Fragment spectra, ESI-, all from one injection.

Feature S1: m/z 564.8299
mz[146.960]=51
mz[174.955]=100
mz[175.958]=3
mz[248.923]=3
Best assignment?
Reads as inorganic or metal-containing ion. CE 50.

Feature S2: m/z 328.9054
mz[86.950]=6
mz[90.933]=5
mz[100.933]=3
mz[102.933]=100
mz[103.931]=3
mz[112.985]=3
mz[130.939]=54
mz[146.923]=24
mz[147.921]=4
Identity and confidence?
Reads as inorganic or metal-containing ion. CE 40.

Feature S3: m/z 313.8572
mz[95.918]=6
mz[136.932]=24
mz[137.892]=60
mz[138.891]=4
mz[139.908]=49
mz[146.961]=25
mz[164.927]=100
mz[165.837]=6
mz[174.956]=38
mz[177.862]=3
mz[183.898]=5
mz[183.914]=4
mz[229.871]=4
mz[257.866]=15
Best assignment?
Reads as inorganic or metal-containing ion. CE 30.

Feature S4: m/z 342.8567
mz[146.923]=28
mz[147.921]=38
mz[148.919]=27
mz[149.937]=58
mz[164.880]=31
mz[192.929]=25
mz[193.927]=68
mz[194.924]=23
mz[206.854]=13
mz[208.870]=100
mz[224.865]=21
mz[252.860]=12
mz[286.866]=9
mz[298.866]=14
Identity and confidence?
Reads as inorganic or metal-containing ion. CE 15.

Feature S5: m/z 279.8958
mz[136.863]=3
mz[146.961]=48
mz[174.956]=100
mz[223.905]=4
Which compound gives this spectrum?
Reads as inorganic or metal-containing ion. CE 25.

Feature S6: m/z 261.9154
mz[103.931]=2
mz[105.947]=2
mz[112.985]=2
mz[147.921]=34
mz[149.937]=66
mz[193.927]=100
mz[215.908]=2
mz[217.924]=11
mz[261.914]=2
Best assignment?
Reads as inorganic or metal-containing ion. CE 10.

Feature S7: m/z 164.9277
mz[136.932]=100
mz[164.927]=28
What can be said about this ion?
Reads as inorganic or metal-containing ion. CE 15.

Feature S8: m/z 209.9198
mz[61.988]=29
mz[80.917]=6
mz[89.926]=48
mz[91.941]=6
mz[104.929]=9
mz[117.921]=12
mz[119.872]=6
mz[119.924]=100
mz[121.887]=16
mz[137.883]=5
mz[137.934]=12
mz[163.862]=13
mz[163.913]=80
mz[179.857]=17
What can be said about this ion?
Reads as inorganic or metal-containing ion. CE 20.

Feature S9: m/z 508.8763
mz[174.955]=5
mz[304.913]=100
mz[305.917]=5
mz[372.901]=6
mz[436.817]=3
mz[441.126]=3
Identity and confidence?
Reads as inorganic or metal-containing ion. CE 20.

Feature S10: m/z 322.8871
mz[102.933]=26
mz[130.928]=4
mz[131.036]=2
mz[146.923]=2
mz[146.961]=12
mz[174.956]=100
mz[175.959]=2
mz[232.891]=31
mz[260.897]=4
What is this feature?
Reads as inorganic or metal-containing ion. CE 20.

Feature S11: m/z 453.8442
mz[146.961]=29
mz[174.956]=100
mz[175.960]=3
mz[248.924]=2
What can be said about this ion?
Reads as inorganic or metal-containing ion. CE 40.

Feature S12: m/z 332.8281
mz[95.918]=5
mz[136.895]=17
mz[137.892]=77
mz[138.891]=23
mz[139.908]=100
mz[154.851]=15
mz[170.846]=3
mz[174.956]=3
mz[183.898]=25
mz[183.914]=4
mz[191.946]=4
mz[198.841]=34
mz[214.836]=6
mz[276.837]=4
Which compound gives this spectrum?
Reads as inorganic or metal-containing ion. CE 25.

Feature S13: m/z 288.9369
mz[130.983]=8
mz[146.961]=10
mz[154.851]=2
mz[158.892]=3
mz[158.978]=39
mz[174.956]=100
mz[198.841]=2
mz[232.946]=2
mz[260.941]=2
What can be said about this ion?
Reads as inorganic or metal-containing ion. CE 20.

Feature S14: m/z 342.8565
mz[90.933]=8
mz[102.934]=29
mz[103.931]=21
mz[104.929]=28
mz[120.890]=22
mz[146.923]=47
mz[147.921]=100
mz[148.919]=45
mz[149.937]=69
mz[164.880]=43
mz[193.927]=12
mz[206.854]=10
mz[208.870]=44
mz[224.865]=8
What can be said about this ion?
Reads as inorganic or metal-containing ion. A better scan would help confirm this. CE 25.

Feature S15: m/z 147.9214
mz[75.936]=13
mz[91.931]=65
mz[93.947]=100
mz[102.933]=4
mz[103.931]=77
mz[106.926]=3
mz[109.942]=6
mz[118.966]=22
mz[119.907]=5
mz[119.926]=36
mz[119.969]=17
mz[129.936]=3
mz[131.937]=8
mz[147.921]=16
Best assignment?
Reads as inorganic or metal-containing ion. CE 10.

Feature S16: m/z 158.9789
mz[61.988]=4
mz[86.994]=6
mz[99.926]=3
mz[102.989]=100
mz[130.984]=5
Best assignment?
Reads as inorganic or metal-containing ion. CE 40.

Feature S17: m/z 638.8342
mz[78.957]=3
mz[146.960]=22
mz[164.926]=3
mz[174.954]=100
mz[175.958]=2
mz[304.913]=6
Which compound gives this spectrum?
Reads as inorganic or metal-containing ion. CE 50.

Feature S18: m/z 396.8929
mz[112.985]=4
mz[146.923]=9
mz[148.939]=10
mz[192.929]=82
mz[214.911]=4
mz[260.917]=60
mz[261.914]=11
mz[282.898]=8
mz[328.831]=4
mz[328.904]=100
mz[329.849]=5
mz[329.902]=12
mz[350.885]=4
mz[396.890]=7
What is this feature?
Reads as inorganic or metal-containing ion. CE 10.

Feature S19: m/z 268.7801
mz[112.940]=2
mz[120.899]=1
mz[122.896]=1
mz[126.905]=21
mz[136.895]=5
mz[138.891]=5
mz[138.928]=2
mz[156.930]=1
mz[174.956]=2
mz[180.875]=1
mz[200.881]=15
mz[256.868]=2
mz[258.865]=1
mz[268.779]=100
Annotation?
Reads as inorganic or metal-containing ion. CE 20.

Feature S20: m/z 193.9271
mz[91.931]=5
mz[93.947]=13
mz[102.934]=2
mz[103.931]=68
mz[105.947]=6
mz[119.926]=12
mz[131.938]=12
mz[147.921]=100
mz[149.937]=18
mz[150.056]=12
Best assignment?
Reads as inorganic or metal-containing ion. CE 15.

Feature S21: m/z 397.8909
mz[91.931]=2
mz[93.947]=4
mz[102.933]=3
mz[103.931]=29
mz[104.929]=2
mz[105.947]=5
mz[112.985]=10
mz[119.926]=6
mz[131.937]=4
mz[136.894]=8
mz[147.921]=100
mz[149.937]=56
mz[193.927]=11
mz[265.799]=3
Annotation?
Reads as inorganic or metal-containing ion. CE 40.

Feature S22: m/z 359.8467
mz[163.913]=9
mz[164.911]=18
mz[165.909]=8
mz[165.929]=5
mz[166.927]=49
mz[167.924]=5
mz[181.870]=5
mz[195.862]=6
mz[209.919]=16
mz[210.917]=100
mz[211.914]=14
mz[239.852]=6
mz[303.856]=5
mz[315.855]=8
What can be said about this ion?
Reads as inorganic or metal-containing ion. CE 15.

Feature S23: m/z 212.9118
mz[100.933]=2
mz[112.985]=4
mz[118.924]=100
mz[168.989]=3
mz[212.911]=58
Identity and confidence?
Reads as inorganic or metal-containing ion. CE 20.

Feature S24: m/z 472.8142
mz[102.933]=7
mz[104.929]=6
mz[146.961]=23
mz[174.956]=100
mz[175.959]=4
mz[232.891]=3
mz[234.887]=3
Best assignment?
Reads as inorganic or metal-containing ion. CE 40.

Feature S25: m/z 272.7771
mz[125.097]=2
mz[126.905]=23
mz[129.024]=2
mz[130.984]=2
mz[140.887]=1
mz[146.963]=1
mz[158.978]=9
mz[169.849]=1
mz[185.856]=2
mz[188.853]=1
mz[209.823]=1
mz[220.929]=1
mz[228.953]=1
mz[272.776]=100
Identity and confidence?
Reads as inorganic or metal-containing ion. CE 20.

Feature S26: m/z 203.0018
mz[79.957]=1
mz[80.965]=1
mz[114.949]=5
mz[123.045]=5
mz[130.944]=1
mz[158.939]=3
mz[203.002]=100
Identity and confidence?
Likely formula C7H8O5S ([M-H]-, ion C7H7O5S-). CE 10.

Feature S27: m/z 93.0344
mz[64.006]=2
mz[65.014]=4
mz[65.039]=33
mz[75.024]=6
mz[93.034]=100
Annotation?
[M-H]- of C6H6O; a weak lead is Phenol, Oc1ccccc1 or something close to it. Likely class: Phenols. CE 50.
Peak formulas, by exact mass: m/z 93.034 precursor | m/z 65.039 C5H5- (CO lost)
Possible structures for C6H6O [M-H]- (probability): Phenol, Oc1ccccc1 0.45 | 3-methylidenecyclopenta-1,4-dien-1-ol, C=C1C=CC(O)=C1 0.03 | other 0.52

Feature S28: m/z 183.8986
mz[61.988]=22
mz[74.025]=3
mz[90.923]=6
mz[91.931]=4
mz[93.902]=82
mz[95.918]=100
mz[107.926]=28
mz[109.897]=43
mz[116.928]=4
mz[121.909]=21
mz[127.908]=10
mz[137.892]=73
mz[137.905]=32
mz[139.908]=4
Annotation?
Neutral losses: CH2O2 to 137.892, C2H2O3 to 109.897. CE 30.

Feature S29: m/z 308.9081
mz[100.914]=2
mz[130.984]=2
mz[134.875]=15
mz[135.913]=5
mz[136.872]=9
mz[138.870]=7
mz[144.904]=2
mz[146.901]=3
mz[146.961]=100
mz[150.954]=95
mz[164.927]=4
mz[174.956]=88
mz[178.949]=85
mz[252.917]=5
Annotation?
Reads as inorganic or metal-containing ion. CE 30.

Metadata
Species named by the depositors: Homo sapiens
Data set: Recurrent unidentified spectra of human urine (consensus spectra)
